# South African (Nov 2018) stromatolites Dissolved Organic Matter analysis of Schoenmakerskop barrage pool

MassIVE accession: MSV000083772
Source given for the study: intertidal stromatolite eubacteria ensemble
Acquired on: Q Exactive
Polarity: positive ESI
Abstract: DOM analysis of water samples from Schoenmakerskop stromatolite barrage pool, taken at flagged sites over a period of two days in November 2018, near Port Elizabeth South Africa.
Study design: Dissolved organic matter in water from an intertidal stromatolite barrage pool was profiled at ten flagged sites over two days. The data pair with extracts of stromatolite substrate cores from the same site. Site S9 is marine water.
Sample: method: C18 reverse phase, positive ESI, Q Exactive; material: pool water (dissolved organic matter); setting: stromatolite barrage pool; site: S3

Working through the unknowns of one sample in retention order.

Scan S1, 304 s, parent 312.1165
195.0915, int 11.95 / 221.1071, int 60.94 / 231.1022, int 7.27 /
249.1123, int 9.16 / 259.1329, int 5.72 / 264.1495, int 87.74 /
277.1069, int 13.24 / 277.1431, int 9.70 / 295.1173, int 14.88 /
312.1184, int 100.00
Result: Ranked ion formulas (unconfirmed): C17H18N3OS+ (score 0.36, explains 40%).

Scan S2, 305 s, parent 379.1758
109.0647, int 19.06 [C7H9O+] / 227.1069, int 19.14 [C15H15O2+] / 297.1487, int 24.11 [C19H21O3+ (loss of CH6O4)] /
315.1234, int 23.28 [C18H19O5+ (loss of C2H8O2)] / 315.1593, int 31.03 [C19H23O4+ (loss of CH2O2 + H2O)] / 333.1336, int 24.82 [C18H21O6+ (loss of C2H6O)] /
343.1547, int 33.28 [C20H23O5+ (loss of 2 H2O)] / 361.1284, int 33.28 / 361.1664, int 47.56 /
379.1752, int 100.00 [C20H27O7+ precursor]
Result: C20H27O7+; most likely C20H26O7 as [M+H]+. No structure assigned.

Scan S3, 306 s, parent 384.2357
80.0546, int 17.99 / 89.0598, int 100.00 [C4H9O2+] / 102.0675, int 15.78 /
133.0859, int 47.44 / 303.1232, int 14.27 / 321.1335, int 14.18 /
331.1544, int 13.81 / 349.1284, int 21.92 / 349.1656, int 17.82 /
367.1391, int 16.28
Result: C18H35NNaO6+; most likely C18H35NO6 as [M+Na]+. No structure assigned. Another ion of the same compound would help confirm this.

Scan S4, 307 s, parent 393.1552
80.0546, int 13.83 / 87.0442, int 11.31 [C4H7O2+] / 89.0598, int 100.00 [C4H9O2+] /
102.0676, int 13.68 / 133.0859, int 54.83 / 177.1122, int 17.42 [C8H17O4+] /
329.1394, int 9.32 / 347.1502, int 7.64 / 375.1447, int 13.34 [C20H23O7+ (loss of H2O)] /
393.1523, int 14.81 [C20H25O8+ precursor]
Result: C20H25O8+; most likely C20H24O8 as [M+H]+. No structure assigned.

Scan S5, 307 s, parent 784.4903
87.0442, int 19.86 [C4H7O2+] / 89.0598, int 100.00 [C4H9O2+ (*CCOCCO)] / 117.0910, int 3.15 /
131.0703, int 5.22 [C6H11O3+] / 133.0859, int 63.87 / 175.0965, int 3.39 /
177.1121, int 16.70 [C8H17O4+ (*CCOCCOCCOCCO)] / 221.1380, int 2.55 / 767.4663, int 2.02
Result: Likely HO-PEG17-OH, OCCOCCOCCOCCOCCOCCOCCOCCOCCOCCOCCOCCOCCOCCOCCOCCOCCO (C34H70O18, [M+NH4]+). Likely class: Organooxygen compounds.
Possible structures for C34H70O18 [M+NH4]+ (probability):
- HO-PEG17-OH, OCCOCCOCCOCCOCCOCCOCCOCCOCCOCCOCCOCCOCCOCCOCCOCCOCCO (87%)
- something else (13%)

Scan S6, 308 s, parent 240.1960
86.0602, int 12.61 [C4H8NO+] / 87.0442, int 26.39 [C4H7O2+] / 98.0601, int 6.90 [C5H8NO+] /
102.0550, int 2.95 / 104.0706, int 100.00 [C4H10NO2+] / 116.0706, int 10.05 [C5H10NO2+] /
170.1176, int 9.92 [C9H16NO2+ (loss of C5H10)] / 172.1332, int 51.90 [C9H18NO2+ (loss of C5H8)] / 222.2218, int 30.37 /
240.1960, int 68.90 [C14H26NO2+ precursor]
Result: C14H26NO2+; most likely C14H25NO2 as [M+H]+. No structure assigned.
Possible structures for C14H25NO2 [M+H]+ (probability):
- CC(C)=CCN(CC=C(C)C)CCCC(=O)O (in silico) (14%)
- something else (86%)

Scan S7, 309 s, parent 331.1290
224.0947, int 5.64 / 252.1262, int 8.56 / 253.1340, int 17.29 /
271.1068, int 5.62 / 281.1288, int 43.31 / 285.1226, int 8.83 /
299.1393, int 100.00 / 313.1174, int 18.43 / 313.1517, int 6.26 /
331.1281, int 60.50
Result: Composition C17H19N2O5+; not identified further. This scan alone may not settle the call.

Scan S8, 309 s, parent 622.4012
87.0441, int 17.05 [C4H7O2+] / 89.0598, int 100.00 [C4H9O2+] / 103.0755, int 94.29 [C5H11O2+] /
117.0910, int 7.18 [C6H13O2+] / 123.0805, int 7.67 / 133.0859, int 62.60 /
147.1017, int 32.30 [C7H15O3+] / 177.1123, int 18.58 [C8H17O4+] / 282.1693, int 9.06 [C15H24NO4+] /
605.3746, int 6.28 [C27H57O14+ (loss of NH3)]
Result: [M+NH4]+ of C27H56O14; best candidate, uncertain: COCCOCCOCCOCCOCCOCCOCCOCCOCCOCCOCCOCCOCCO. Likely class: Organooxygen compounds.
Possible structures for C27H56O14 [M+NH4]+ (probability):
- COCCOCCOCCOCCOCCOCCOCCOCCOCCOCCOCCOCCOCCO (61%)
- something else (39%)

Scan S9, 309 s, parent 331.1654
252.1258, int 8.65 / 253.1347, int 14.50 / 271.1055, int 6.15 /
281.1286, int 42.24 [C17H17N2O2+ (loss of CH6O2)] / 285.1213, int 10.17 / 285.1524, int 5.59 /
299.1391, int 100.00 [C17H19N2O3+ (loss of CH4O)] / 313.1168, int 20.91 / 313.1517, int 11.54 /
331.1656, int 88.04 [C18H23N2O4+ precursor]
Result: C18H23N2O4+; most likely C18H22N2O4 as [M+H]+. No structure assigned.

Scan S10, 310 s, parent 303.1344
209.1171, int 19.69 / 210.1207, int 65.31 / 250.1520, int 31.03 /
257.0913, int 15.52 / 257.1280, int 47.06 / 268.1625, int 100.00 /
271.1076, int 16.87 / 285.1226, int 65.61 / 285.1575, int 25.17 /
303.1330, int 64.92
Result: Tentative composition C16H19N2O4+.

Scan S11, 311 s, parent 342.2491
87.0806, int 18.41 [C5H11O+] / 89.0598, int 100.00 [C4H9O2+] / 117.0910, int 2.97 /
131.1067, int 37.01 [C7H15O2+] / 133.0859, int 46.39 / 175.1329, int 10.93 [C9H19O3+] /
177.1122, int 13.66 [C8H17O4+] / 283.1752, int 5.06 [C12H27O7+ (loss of C3H9N)] / 325.2221, int 35.25 [C15H33O7+ (loss of NH3)]
Result: [M+NH4]+ of C15H32O7; best candidate, uncertain: CCCOCCOCCOCCOCCOCCOCCO. Likely class: Organooxygen compounds.
Possible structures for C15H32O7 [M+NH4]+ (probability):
- CCCOCCOCCOCCOCCOCCOCCO (64%)
- something else (36%)

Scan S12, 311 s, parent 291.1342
138.0913, int 9.06 [C8H12NO+] / 140.0705, int 7.50 [C7H10NO2+] / 154.0499, int 11.95 [C7H8NO3+] /
228.1021, int 25.78 [C14H14NO2+ (loss of CH5NO2)] / 243.1129, int 9.57 [C14H15N2O2+ (loss of CH4O2)] / 245.1292, int 14.75 [C14H17N2O2+ (loss of CH2O2)] /
246.1125, int 14.32 [C14H16NO3+ (loss of CH3NO)] / 273.1237, int 21.33 [C15H17N2O3+ (loss of H2O)] / 274.1075, int 14.31 [C15H16NO4+ (loss of NH3)] /
291.1343, int 100.00 [C15H19N2O4+ precursor]
Result: C15H19N2O4+; most likely C15H18N2O4 as [M+H]+. No structure assigned.

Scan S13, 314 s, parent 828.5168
87.0442, int 21.41 [C4H7O2+] / 89.0598, int 100.00 [C4H9O2+ (*CCOCCO)] / 107.0702, int 2.28 /
117.0911, int 2.99 / 131.0703, int 6.49 [C6H11O3+] / 133.0859, int 60.55 /
175.0966, int 3.63 / 177.1122, int 16.70 [C8H17O4+ (*CCOCCOCCOCCO)]
Result: Likely OCCOCCOCCOCCOCCOCCOCCOCCOCCOCCOCCOCCOCCOCCOCCOCCOCCOCCO (C36H74O19, [M+NH4]+). Likely class: Organooxygen compounds.
Possible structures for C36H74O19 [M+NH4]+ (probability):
- OCCOCCOCCOCCOCCOCCOCCOCCOCCOCCOCCOCCOCCOCCOCCOCCOCCOCCO (70%)
- something else (30%)

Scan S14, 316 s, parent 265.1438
99.0441, int 28.05 [C5H7O2+] / 161.0962, int 28.37 [C11H13O+] / 164.0707, int 60.67 /
201.1274, int 22.49 [C14H17O+ (loss of CH2O2 + H2O)] / 204.1020, int 71.60 / 205.1223, int 28.46 [C13H17O2+ (loss of C2H4O2)] /
206.0813, int 36.45 / 207.1011, int 72.61 [C12H15O3+ (loss of C3H6O)] / 247.1331, int 41.92 [C15H19O3+ (loss of H2O)] /
265.1427, int 100.00 [C15H21O4+ precursor]
Result: C15H21O4+; most likely C15H20O4 as [M+H]+. No structure assigned.

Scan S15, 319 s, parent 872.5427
87.0442, int 24.60 [C4H7O2+] / 89.0598, int 100.00 [C4H9O2+ (*CCOCCO)] / 117.0913, int 3.42 /
131.0705, int 7.35 [C6H11O3+] / 133.0859, int 62.11 / 175.0972, int 3.82 /
177.1121, int 19.08 [C8H17O4+ (*CCOCCOCCOCCO)] / 214.1813, int 2.59 / 274.2014, int 6.54 [C14H28NO4+]
Result: Likely OCCOCCOCCOCCOCCOCCOCCOCCOCCOCCOCCOCCOCCOCCOCCOCCOCCOCCOCCO (C38H78O20, [M+NH4]+). Likely class: Organooxygen compounds.
Possible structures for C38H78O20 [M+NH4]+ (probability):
- OCCOCCOCCOCCOCCOCCOCCOCCOCCOCCOCCOCCOCCOCCOCCOCCOCCOCCOCCO (73%)
- something else (27%)

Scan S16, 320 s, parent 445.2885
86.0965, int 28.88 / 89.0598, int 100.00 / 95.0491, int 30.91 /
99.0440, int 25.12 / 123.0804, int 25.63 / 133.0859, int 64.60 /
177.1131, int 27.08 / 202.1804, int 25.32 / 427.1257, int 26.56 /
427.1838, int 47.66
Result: Fragments with one fitting formula: 99.0440 C5H7O2+, 95.0491 C6H7O+, 89.0598 C4H9O2+, 86.0965 C5H12N+. Commonly read as 89.0598 (polyethylene glycol unit), 86.0965 (leucine or isoleucine immonium), though other structures fit.

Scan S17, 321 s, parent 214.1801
84.0446, int 5.76 [C4H6NO+] / 94.0652, int 2.27 / 102.0550, int 5.55 [C4H8NO2+] /
116.0706, int 100.00 [C5H10NO2+ (loss of C7H14)] / 124.0758, int 4.93 / 150.0914, int 6.28 /
182.1176, int 11.41 / 214.1803, int 18.75 [C12H24NO2+ precursor]
Result: [M+H]+ of C12H23NO2; best candidate, uncertain: 1-heptan-2-ylpyrrolidine-2-carboxylic acid, CCCCCC(C)N1CCCC1C(=O)O.
Possible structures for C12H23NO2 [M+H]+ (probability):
- 1-heptan-2-ylpyrrolidine-2-carboxylic acid, CCCCCC(C)N1CCCC1C(=O)O (56%)
- something else (44%)

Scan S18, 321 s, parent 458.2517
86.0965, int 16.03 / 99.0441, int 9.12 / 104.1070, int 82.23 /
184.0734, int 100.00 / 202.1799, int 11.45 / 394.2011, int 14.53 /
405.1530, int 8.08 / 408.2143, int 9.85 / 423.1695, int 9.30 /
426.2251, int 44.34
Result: Ranked ion formulas (unconfirmed): C19H41NO9P+ (score 0.18, explains 80%). Losses from the precursor: CH4O to 426.2251. Fragments with one fitting formula: 104.1070 C5H14NO+, 99.0441 C5H7O2+, 86.0965 C5H12N+. Commonly read as 104.1070 (choline), though other structures fit.

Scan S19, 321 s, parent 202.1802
90.0550, int 26.39 [C3H8NO2+] / 142.1590, int 44.51 [C9H20N+ (loss of C2H4O2)] / 202.1800, int 100.00 [C11H24NO2+ precursor]
Result: C11H24NO2+; most likely C11H23NO2 as [M+H]+. No structure assigned. Likely class: Carboxylic acids and derivatives.

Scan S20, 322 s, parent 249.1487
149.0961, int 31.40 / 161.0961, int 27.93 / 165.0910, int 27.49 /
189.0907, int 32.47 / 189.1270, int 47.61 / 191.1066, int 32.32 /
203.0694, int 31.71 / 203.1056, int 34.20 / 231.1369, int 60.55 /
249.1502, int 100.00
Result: Losses from the precursor: H2O to 231.1369, C2H6O to 203.1056, C2H4O2 to 189.1270. Fragments with one fitting formula: 165.0910 C10H13O2+, 149.0961 C10H13O+.

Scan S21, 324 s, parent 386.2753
87.0442, int 2.91 / 87.0806, int 19.12 [C5H11O+] / 89.0598, int 100.00 [C4H9O2+] /
117.0910, int 4.26 [C6H13O2+] / 131.1067, int 32.64 [C7H15O2+] / 133.0859, int 47.58 /
175.1329, int 15.67 [C9H19O3+] / 177.1122, int 13.98 [C8H17O4+] / 327.2018, int 4.00 [C14H31O8+ (loss of C3H9N)] /
369.2485, int 24.12 [C17H37O8+ (loss of NH3)]
Result: [M+NH4]+ of C17H36O8; best candidate, uncertain: CCCOCCOCCOCCOCCOCCOCCOCCO. Likely class: Organooxygen compounds.
Possible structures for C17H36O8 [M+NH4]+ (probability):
- CCCOCCOCCOCCOCCOCCOCCOCCO (63%)
- CC(C)OCCOCCOCCOCCOCCOCCOCCO (6%)
- something else (31%)

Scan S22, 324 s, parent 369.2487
89.0598, int 100.00 / 107.0856, int 18.80 [C8H11+] / 109.0649, int 18.79 [C7H9O+] /
112.1121, int 32.13 [C7H14N+] / 123.0804, int 21.75 / 131.1066, int 24.19 [C7H15O2+] /
133.0860, int 35.99 / 149.0962, int 18.59 [C10H13O+] / 187.1095, int 17.65 [C11H13N3+•] /
351.1379, int 17.93
Result: Tentative composition C18H33N4O4+. This scan alone may not settle the call.

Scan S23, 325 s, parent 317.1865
229.1349, int 3.91 / 242.1410, int 6.17 / 253.1339, int 10.58 [C16H17N2O+ (loss of C2H8O2)] /
255.1134, int 3.80 / 257.1286, int 2.76 / 257.1650, int 18.63 [C16H21N2O+ (loss of C2H4O2)] /
270.1364, int 10.24 [C16H18N2O2+•] / 285.1599, int 100.00 [C17H21N2O2+ (loss of CH4O)] / 289.1546, int 3.07 /
317.1877, int 11.38 [C18H25N2O3+ precursor]
Result: [M+H]+ of C18H24N2O3; a weak lead is Amquinate, CCCc1cc2c(O)c(C(=O)OC)cnc2cc1N(CC)CC or something close to it.
Possible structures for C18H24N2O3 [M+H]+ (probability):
- Amquinate, CCCc1cc2c(O)c(C(=O)OC)cnc2cc1N(CC)CC (19%)
- CCC1=C(C)C(=O)NC1=Cc1[nH]c(C)c(C)c1CCC(=O)OC (8%)
- something else (73%)

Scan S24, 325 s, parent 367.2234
95.0492, int 5.71 [C6H7O+] / 99.0441, int 7.57 [C5H7O2+] / 109.0649, int 6.59 [C7H9O+] /
116.0707, int 5.56 [C5H10NO2+] / 123.0805, int 5.26 / 165.0910, int 4.93 [C10H13O2+] /
321.2175, int 8.38 [C18H29N2O3+ (loss of CH2O2)] / 349.1620, int 5.99 / 349.2098, int 11.09 /
367.2223, int 100.00 [C19H31N2O5+ precursor]
Result: Composition C19H31N2O5+; not identified further. Likely class: Carboxylic acids and derivatives. This scan alone may not settle the call.

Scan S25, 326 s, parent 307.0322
219.9999, int 3.98 / 235.9948, int 17.88 [C9H6N3OS2+ (loss of C3H5NO)] / 247.9948, int 59.77 [C10H6N3OS2+ (loss of C2H5NO)] /
265.0214, int 100.00 [C10H9N4OS2+ (loss of C2H2O)] / 307.0319, int 14.43 [C12H11N4O2S2+ precursor]
Result: Tentative composition C12H11N4O2S2+.

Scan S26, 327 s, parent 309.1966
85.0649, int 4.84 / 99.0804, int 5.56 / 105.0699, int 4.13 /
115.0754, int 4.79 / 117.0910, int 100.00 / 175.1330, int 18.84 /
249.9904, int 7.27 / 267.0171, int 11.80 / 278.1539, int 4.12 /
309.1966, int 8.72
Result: Fragments with one fitting formula: 99.0804 C6H11O+.

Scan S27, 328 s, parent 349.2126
147.0917, int 26.22 [C9H11N2+] / 245.0927, int 6.23 / 260.1156, int 5.30 /
273.0872, int 7.40 / 281.1498, int 100.00 [C14H21N2O4+ (loss of C5H8)] / 291.0975, int 9.51 /
306.1211, int 14.78 / 307.1290, int 7.30 / 331.1564, int 4.21 /
349.2126, int 85.01 [C19H29N2O4+ precursor]
Result: Composition C19H29N2O4+; not identified further. This scan alone may not settle the call.

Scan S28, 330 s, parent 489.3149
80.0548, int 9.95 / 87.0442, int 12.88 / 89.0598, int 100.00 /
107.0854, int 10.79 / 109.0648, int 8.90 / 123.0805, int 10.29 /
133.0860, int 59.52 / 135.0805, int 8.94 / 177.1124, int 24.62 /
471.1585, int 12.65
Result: Tentative composition C29H46O4P+. The call may need more than this one scan.

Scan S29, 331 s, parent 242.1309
131.0730, int 5.06 / 141.0279, int 2.05 / 151.0309, int 3.02 /
168.0574, int 100.00 [C9H11ClN+ (loss of C4H10O)] / 169.0228, int 5.65 / 186.0499, int 27.17 /
186.0684, int 33.81 [C9H13ClNO+ (loss of C4H8)] / 242.1328, int 18.95 [C13H21ClNO+ precursor]
Result: [M+H]+ of C13H20ClNO; best candidate, uncertain: threo-Dihydrobupropion, CC(NC(C)(C)C)C(O)c1cccc(Cl)c1.
Possible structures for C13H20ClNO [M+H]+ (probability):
- threo-Dihydrobupropion, CC(NC(C)(C)C)C(O)c1cccc(Cl)c1 (69%)
- something else (31%)

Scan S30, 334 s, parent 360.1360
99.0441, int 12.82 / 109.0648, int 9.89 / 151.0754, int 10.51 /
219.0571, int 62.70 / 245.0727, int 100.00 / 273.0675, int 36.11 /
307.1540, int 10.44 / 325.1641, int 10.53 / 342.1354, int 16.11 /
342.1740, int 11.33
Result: Ranked ion formulas (unconfirmed): C19H23NO4P+ (score 0.54, explains 78%). Top candidate: [M+H]+ of C19H22NO4P. If C19H23NO4P+: fragment formulas: 273.0675 C15H14O3P+, 109.0648 C7H9O+.

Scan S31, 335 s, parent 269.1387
125.0598, int 19.73 [C7H9O2+] / 127.0753, int 26.88 [C7H11O2+] / 196.0160, int 100.00 /
205.1224, int 35.68 [C13H17O2+ (loss of CH2O2 + H2O)] / 209.1171, int 20.30 [C12H17O3+ (loss of C2H4O2)] / 223.1328, int 32.68 [C13H19O3+ (loss of CH2O2)] /
233.1172, int 22.67 [C14H17O3+ (loss of 2 H2O)] / 238.0267, int 53.55 / 251.1272, int 54.54 [C14H19O4+ (loss of H2O)] /
269.1356, int 58.37 [C14H21O5+ precursor]
Result: Composition C14H21O5+; not identified further.

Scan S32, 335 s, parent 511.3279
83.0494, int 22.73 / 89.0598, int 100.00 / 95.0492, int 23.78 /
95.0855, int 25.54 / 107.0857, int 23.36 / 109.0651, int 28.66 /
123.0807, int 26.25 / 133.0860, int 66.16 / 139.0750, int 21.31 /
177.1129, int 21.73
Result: Ranked ion formulas (unconfirmed): C28H47O8+ (score 0.20, explains 91%). Fragments with one fitting formula: 109.0651 C7H9O+, 107.0857 C8H11+, 95.0855 C7H11+, 95.0492 C6H7O+, 89.0598 C4H9O2+, 83.0494 C5H7O+. Commonly read as 89.0598 (polyethylene glycol unit), though other structures fit.

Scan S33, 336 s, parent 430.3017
87.0442, int 4.24 [C4H7O2+] / 87.0806, int 18.24 [C5H11O+] / 89.0598, int 100.00 [C4H9O2+] /
117.0910, int 4.80 [C6H13O2+] / 131.1067, int 35.99 [C7H15O2+] / 133.0860, int 49.58 /
175.1330, int 14.53 [C9H19O3+] / 177.1123, int 14.94 [C8H17O4+] / 207.0903, int 4.68 /
413.2742, int 16.11 [C19H41O9+ (loss of NH3)]
Result: [M+NH4]+ of C19H40O9; best candidate, uncertain: CCCOCCOCCOCCOCCOCCOCCOCCOCCO. Likely class: Organooxygen compounds.
Possible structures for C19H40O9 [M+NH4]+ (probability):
- CCCOCCOCCOCCOCCOCCOCCOCCOCCO (53%)
- CC(C)OCCOCCOCCOCCOCCOCCOCCOCCO (7%)
- something else (40%)

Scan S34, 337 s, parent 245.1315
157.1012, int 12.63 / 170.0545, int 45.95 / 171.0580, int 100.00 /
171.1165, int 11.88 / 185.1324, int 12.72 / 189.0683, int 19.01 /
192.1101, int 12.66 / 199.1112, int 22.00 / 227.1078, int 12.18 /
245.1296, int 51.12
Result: Losses from the precursor: C4H8 to 189.0683. Fragments with one fitting formula: 171.1165 C13H15+, 157.1012 C12H13+.
